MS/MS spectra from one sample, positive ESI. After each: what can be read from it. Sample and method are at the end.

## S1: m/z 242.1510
{[242.148,9] = C11H20N3O3+ (precursor)|[226.127,14]|[225.124,100] = C11H17N2O3+|[215.139,8] = C10H19N2O3+|[207.109,6]|[198.129,6]|[197.130,77] = C10H17N2O2+|[185.094,4]|[86.096,59] = C5H12N+|[84.044,16] = C4H6NO+}
Annotation: [M+H]+ of C11H19N3O3; a weak lead is CC(C)CC1NC(=O)C(CCC(N)=O)NC1=O or something close to it. Class: Carboxylic acids and derivatives. (p = 0.60). RT = 1.3 min.
Structure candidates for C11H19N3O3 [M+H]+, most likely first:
  CC(C)CC1NC(=O)C(CCC(N)=O)NC1=O (60%)
  3-(5-butan-2-yl-3,6-dioxopiperazin-2-yl)propanamide, CCC(C)C1NC(=O)C(CCC(N)=O)NC1=O (in silico) (3%)
  not listed (37%)

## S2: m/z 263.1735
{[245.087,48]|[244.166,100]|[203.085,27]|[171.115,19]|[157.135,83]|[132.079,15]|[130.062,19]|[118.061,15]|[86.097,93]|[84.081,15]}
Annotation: Small ions: 86.097 C5H12N+, 84.081 C5H10N+. Formula: undetermined. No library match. RT = 1.3 min

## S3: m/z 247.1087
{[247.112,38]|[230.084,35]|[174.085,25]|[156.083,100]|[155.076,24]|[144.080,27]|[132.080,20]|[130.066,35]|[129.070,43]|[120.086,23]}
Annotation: Tentative composition C13H15N2O3+. RT = 1.5 min

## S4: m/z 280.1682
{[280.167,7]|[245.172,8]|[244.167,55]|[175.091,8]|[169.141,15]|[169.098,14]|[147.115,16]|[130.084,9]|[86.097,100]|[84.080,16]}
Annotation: Small ions: 86.097 C5H12N+, 84.080 C5H10N+. Formula: undetermined. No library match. RT = 1.4 min

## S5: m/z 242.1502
{[242.148,20] = C11H20N3O3+ (precursor)|[238.161,14]|[225.122,20] = C11H17N2O3+|[222.089,21]|[198.122,20] = C9H16N3O2+|[197.127,100] = C10H17N2O2+|[117.061,15]|[105.070,21] = C8H9+|[86.096,91] = C5H12N+|[84.045,27] = C4H6NO+}
Annotation: Tentative composition C11H20N3O3+. Class: Carboxylic acids and derivatives. (p = 0.62). RT = 1.5 min.
Structure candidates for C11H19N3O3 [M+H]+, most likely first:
  CC(C)CC1NC(=O)C(CCC(N)=O)NC1=O (14%)
  CC(C)CC(NC(=O)C1CCC(=O)N1)C(N)=O (6%)
  2-amino-N-(2,6-dioxopiperidin-3-yl)-4-methylpentanamide, CC(C)CC(N)C(=O)NC1CCC(=O)NC1=O (4%)
  not listed (76%)

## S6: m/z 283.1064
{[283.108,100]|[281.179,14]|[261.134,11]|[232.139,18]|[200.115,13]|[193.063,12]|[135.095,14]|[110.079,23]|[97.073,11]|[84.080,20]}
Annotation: Small ions: 84.080 C5H10N+. Formula: undetermined. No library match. RT = 1.5 min

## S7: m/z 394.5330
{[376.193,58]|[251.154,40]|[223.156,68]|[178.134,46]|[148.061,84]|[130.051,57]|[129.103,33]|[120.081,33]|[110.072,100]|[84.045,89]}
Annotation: Small ions: 129.103 C6H13N2O+, 84.045 C4H6NO+. Formula: undetermined. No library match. RT = 1.6 min

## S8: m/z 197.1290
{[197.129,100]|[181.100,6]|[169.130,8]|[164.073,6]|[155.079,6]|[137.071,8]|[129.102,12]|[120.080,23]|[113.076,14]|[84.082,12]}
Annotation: Ion formula C10H17N2O2+; adduct and structure open. This scan alone may not settle the call. RT = 1.3 min

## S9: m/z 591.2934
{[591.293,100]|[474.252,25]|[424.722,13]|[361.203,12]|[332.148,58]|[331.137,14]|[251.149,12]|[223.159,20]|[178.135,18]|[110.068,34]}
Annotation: Formula: undetermined. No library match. RT = 1.6 min

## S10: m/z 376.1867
{[376.189,10] = C19H26N3O5+ (precursor)|[279.135,21] = C14H19N2O4+|[270.181,6]|[262.126,6]|[261.123,43] = C14H17N2O3+|[234.132,9]|[233.129,100] = C13H17N2O2+|[136.076,25] = C8H10NO+|[116.071,24] = C5H10NO2+|[86.097,6] = C5H12N+}
Annotation: [M+H]+ of C19H25N3O5; probably Pro-Tyr-Pro, O=C(NC(Cc1ccc(O)cc1)C(=O)N1CCCC1C(=O)O)C1CCCN1 or a near isomer. (p = 0.73). RT = 1.3 min.
Structure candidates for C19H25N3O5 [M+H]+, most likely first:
  Pro-Tyr-Pro, O=C(NC(Cc1ccc(O)cc1)C(=O)N1CCCC1C(=O)O)C1CCCN1 (73%)
  not listed (27%)

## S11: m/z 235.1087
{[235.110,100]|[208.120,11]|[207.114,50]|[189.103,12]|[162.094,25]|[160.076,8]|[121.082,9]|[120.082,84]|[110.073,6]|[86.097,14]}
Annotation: Neutral losses: CO to 207.114, CH2O2 to 189.103. Tentative formulas, best first: C12H15N2O3+ (55% of fragment height). If right, neutral C12H14N2O3, [M+H]+. Assuming C12H15N2O3+: assigned ions: 207.114 C11H15N2O2+, 189.103 C11H13N2O+, 160.076 C10H10NO+, 120.082 C8H10N+. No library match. RT = 1.4 min

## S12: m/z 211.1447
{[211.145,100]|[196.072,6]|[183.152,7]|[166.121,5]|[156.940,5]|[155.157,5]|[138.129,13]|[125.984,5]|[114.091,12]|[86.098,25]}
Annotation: Ion C11H19N2O2+, likely [M+H]+ of C11H18N2O2; structure open. RT = 1.4 min

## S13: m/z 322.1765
{[248.145,2]|[247.144,16] = C14H19N2O2+|[224.110,6]|[223.108,60] = C11H15N2O3+|[220.152,9]|[219.149,70] = C13H19N2O+|[121.084,5]|[120.081,100] = C8H10N+}
Annotation: [M+H]+ of C16H23N3O4; probably Val-Phe-Gly, CC(C)C(N)C(=O)NC(Cc1ccccc1)C(=O)NCC(=O)O or a near isomer. Class: Polypeptides. (p = 0.79). RT = 1.4 min.
Structure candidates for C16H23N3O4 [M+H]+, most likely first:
  Val-Phe-Gly, CC(C)C(N)C(=O)NC(Cc1ccccc1)C(=O)NCC(=O)O (79%)
  not listed (21%)

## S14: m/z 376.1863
{[376.186,10] = C19H26N3O5+ (precursor)|[348.061,4]|[280.138,3]|[279.134,25] = C14H19N2O4+|[262.128,7]|[261.123,54] = C14H17N2O3+|[234.130,14]|[233.128,100] = C13H17N2O2+|[136.075,19] = C8H10NO+|[116.071,18] = C5H10NO2+}
Annotation: [M+H]+ of C19H25N3O5; probably Pro-Tyr-Pro, O=C(NC(Cc1ccc(O)cc1)C(=O)N1CCCC1C(=O)O)C1CCCN1 or a near isomer. (p = 0.74). RT = 1.3 min.
Structure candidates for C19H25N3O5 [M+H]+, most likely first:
  Pro-Tyr-Pro, O=C(NC(Cc1ccc(O)cc1)C(=O)N1CCCC1C(=O)O)C1CCCN1 (74%)
  not listed (26%)

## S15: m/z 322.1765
{[247.146,6]|[224.113,7]|[223.108,49] = C11H15N2O3+|[223.060,3]|[220.152,6]|[219.149,52] = C13H19N2O+|[121.084,5]|[120.081,100] = C8H10N+|[110.072,4] = C5H8N3+|[103.056,6]}
Annotation: [M+H]+ of C16H23N3O4; probably Val-Phe-Gly, CC(C)C(N)C(=O)NC(Cc1ccccc1)C(=O)NCC(=O)O or a near isomer. Class: Polypeptides. (p = 0.77). RT = 1.4 min.
Structure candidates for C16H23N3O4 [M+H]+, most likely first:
  Val-Phe-Gly, CC(C)C(N)C(=O)NC(Cc1ccccc1)C(=O)NCC(=O)O (77%)
  not listed (23%)

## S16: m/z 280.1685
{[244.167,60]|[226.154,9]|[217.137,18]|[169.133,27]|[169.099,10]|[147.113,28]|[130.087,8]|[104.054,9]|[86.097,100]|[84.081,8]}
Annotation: Small ions: 86.097 C5H12N+, 84.081 C5H10N+. Tentative formulas, best first: C11H26N3O3S+ (79% of fragment height). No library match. RT = 1.3 min

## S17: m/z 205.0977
{[205.097,34] = C11H13N2O2+ (precursor)|[177.102,17] = C10H13N2O+|[148.071,6]|[133.090,7]|[132.080,16] = C9H10N+|[130.065,7] = C9H8N+|[120.081,100] = C8H10N+|[120.049,7]|[118.063,6] = C8H8N+|[117.056,9]}
Annotation: [M+H]+ of C11H12N2O2; a weak lead is O=C1CNC(=O)C(Cc2ccccc2)N1 or something close to it. Class: Carboxylic acids and derivatives. (p = 0.54). RT = 1.4 min.
Structure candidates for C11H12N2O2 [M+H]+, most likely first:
  O=C1CNC(=O)C(Cc2ccccc2)N1 (54%)
  not listed (46%)

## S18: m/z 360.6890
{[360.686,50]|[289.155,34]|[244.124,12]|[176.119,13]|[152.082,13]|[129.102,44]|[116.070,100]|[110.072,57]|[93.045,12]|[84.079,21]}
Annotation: Small ions: 116.070 C5H10NO2+, 84.079 C5H10N+. Formula: undetermined. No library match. RT = 1.6 min

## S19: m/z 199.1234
{[199.126,36]|[177.056,4]|[153.954,4]|[125.118,6]|[125.007,5]|[106.074,15]|[105.069,100] = C8H9+|[104.045,5]|[103.054,5] = C8H7+|[79.054,4] = C6H7+}
Annotation: Ion formula C13H15N2+; adduct and structure open. This scan alone may not settle the call. (p = 0.97). RT = 1.5 min.
Structure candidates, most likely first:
  1-[(3-methylphenyl)methyl]pyridin-1-ium-2-amine, Cc1cccc(C[n+]2ccccc2N)c1 as [M]+ (40%)
  1-[(3-methylphenyl)methyl]pyridin-4-imine, Cc1cccc(Cn2ccc(=N)cc2)c1 as [M+H]+ (11%)
  1-[(2-methylphenyl)methyl]pyridin-4-imine, Cc1ccccc1Cn1ccc(=N)cc1 as [M+H]+ (7%)
  not listed (42%)

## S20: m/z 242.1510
{[226.124,12]|[225.122,100] = C11H17N2O3+|[218.158,8]|[209.121,8]|[197.128,65] = C10H17N2O2+|[157.113,10]|[114.096,9]|[86.096,90] = C5H12N+|[84.079,11] = C5H10N+|[84.044,34] = C4H6NO+}
Annotation: [M+H]+ of C11H19N3O3; a weak lead is CC(C)CC1NC(=O)C(CCC(N)=O)NC1=O or something close to it. Class: Carboxylic acids and derivatives. (p = 0.64). RT = 1.3 min.
Structure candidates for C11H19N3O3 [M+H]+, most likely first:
  CC(C)CC1NC(=O)C(CCC(N)=O)NC1=O (64%)
  3-(5-butan-2-yl-3,6-dioxopiperazin-2-yl)propanamide, CCC(C)C1NC(=O)C(CCC(N)=O)NC1=O (in silico) (3%)
  not listed (33%)

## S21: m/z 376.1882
{[279.133,19] = C14H19N2O4+|[262.133,9] = C17H16N3+|[261.124,54] = C14H17N2O3+|[234.134,10]|[233.129,100]|[205.120,9]|[171.113,12] = C8H15N2O2+|[136.077,49] = C8H10NO+|[116.070,32] = C5H10NO2+|[86.097,21] = C5H12N+}
Annotation: [M+H]+ of C19H25N3O5; probably Pro-Tyr-Pro, O=C(NC(Cc1ccc(O)cc1)C(=O)N1CCCC1C(=O)O)C1CCCN1 or a near isomer. (p = 0.71). RT = 1.3 min.
Structure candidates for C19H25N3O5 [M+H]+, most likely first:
  Pro-Tyr-Pro, O=C(NC(Cc1ccc(O)cc1)C(=O)N1CCCC1C(=O)O)C1CCCN1 (71%)
  not listed (29%)

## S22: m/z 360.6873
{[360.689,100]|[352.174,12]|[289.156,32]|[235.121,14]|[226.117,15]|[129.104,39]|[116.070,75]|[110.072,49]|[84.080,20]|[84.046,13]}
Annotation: Small ions: 116.070 C5H10NO2+, 84.080 C5H10N+, 84.046 C4H6NO+. Formula: undetermined. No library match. RT = 1.6 min

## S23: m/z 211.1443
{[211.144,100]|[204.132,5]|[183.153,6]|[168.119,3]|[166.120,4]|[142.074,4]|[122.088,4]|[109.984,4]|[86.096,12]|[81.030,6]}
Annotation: Ion C11H19N2O2+, likely [M+H]+ of C11H18N2O2; structure open. RT = 1.3 min

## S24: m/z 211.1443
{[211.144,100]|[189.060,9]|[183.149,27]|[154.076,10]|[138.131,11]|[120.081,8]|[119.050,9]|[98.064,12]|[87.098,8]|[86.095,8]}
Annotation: Ion formula C11H19N2O2+; adduct and structure open. May be an in-source fragment. RT = 1.3 min

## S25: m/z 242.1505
{[226.127,16]|[225.123,100] = C11H17N2O3+|[215.138,6] = C10H19N2O3+|[198.129,7]|[197.130,49] = C10H17N2O2+|[130.070,7]|[128.068,7]|[86.097,48] = C5H12N+|[84.084,7]|[84.044,19] = C4H6NO+}
Annotation: Ion C11H20N3O3+, likely [M+H]+ of C11H19N3O3; structure open. Class: Carboxylic acids and derivatives. (p = 0.80). RT = 1.3 min.
Structure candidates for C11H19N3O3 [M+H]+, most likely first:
  CC(C)CC1NC(=O)C(CCC(N)=O)NC1=O (51%)
  3-(5-butan-2-yl-3,6-dioxopiperazin-2-yl)propanamide, CCC(C)C1NC(=O)C(CCC(N)=O)NC1=O (in silico) (4%)
  not listed (45%)

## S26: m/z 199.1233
{[199.125,27]|[180.043,4]|[141.066,5]|[140.959,6]|[128.949,5]|[125.111,4]|[105.069,100] = C8H9+|[84.938,4]|[84.077,5]|[79.053,10] = C6H7+}
Annotation: Ion formula C13H15N2+; adduct and structure open. This scan alone may not settle the call. (p = 0.98). RT = 1.5 min.
Structure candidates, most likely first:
  1-[(3-methylphenyl)methyl]pyridin-1-ium-2-amine, Cc1cccc(C[n+]2ccccc2N)c1 as [M]+ (43%)
  1-[(3-methylphenyl)methyl]pyridin-4-imine, Cc1cccc(Cn2ccc(=N)cc2)c1 as [M+H]+ (14%)
  not listed (43%)

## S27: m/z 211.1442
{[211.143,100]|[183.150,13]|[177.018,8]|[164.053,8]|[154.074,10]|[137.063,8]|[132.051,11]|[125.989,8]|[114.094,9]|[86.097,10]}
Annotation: [M+H]+ of C11H18N2O2; a weak lead is Cyclo(proline-leucine), CC(C)CC1NC(=O)C2CCCN2C1=O or something close to it. RT = 1.3 min

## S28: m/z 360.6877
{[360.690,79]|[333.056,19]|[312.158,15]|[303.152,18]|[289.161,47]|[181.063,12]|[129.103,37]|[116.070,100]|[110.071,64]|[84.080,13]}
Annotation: Small ions: 129.103 C6H13N2O+, 116.070 C5H10NO2+, 84.080 C5H10N+. Formula: undetermined. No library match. RT = 1.6 min

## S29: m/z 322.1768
{[322.177,3] = C16H24N3O4+ (precursor)|[248.147,2]|[247.144,15] = C14H19N2O2+|[224.111,7]|[223.108,66] = C11H15N2O3+|[220.153,7]|[219.150,62] = C13H19N2O+|[191.154,2]|[121.084,4]|[120.081,100] = C8H10N+}
Annotation: [M+H]+ of C16H23N3O4; probably Val-Phe-Gly, CC(C)C(N)C(=O)NC(Cc1ccccc1)C(=O)NCC(=O)O or a near isomer. Class: Polypeptides. (p = 0.79). RT = 1.4 min.
Structure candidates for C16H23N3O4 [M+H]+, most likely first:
  Val-Phe-Gly, CC(C)C(N)C(=O)NC(Cc1ccccc1)C(=O)NCC(=O)O (79%)
  not listed (21%)

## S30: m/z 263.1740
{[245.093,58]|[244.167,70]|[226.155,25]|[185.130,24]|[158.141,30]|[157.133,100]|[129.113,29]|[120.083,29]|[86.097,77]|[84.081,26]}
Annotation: Small ions: 86.097 C5H12N+, 84.081 C5H10N+. Formula: undetermined. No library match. RT = 1.3 min

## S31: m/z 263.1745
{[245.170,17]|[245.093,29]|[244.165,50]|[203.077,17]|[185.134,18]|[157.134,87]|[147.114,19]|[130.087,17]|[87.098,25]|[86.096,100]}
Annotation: Small ions: 86.096 C5H12N+. Formula: undetermined. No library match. RT = 1.3 min

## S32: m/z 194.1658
{[194.165,28] = C11H20N3+ (precursor)|[178.139,7]|[177.139,100] = C11H17N2+|[177.114,11]|[148.098,8]|[140.072,8]|[135.093,26] = C8H11N2+|[123.093,9]|[122.085,29]|[121.075,11] = C7H9N2+}
Annotation: Ion C11H20N3+, likely [M+H]+ of C11H19N3; structure open. (p = 0.87). RT = 1.5 min

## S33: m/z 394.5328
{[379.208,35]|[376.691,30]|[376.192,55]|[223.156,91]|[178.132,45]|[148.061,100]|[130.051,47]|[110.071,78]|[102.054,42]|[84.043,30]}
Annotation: Small ions: 102.054 C4H8NO2+. Formula: undetermined. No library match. RT = 1.6 min

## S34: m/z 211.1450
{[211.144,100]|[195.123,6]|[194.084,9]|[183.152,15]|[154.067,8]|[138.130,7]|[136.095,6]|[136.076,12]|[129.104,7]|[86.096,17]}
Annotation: Ion formula C11H19N2O2+; adduct and structure open. This scan alone may not settle the call. RT = 1.3 min

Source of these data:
Species named by the depositors: Escherichia coli
Instrument: maXis 4G
Material: culture supernatant
Extract: solid-phase extraction, methanol eluate
Medium: tryptic soy broth
Dataset: AMG Bloom Attack
Tags: bacteria, cultures, bloom
